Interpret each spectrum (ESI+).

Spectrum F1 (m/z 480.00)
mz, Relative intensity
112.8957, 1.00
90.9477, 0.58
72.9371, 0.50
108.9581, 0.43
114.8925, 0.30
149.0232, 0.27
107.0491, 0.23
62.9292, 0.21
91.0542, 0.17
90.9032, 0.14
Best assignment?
Likely inorganic or metal-containing ion. A better scan would help confirm this. Confidence 0.78. Retention time: 470 s.

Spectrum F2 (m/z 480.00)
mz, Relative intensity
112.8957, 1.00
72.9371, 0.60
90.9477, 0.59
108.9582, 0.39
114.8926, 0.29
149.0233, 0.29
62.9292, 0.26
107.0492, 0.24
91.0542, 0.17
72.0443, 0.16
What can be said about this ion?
Likely inorganic or metal-containing ion. A better scan would help confirm this. Confidence 0.78. Retention time: 471 s.

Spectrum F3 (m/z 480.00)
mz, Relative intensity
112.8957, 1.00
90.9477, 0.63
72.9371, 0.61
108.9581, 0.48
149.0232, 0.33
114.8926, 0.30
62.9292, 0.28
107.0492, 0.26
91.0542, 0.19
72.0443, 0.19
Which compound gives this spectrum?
Likely inorganic or metal-containing ion. A better scan would help confirm this. Confidence 0.78. Retention time: 471 s.

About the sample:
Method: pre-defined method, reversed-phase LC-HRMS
Run type: blank
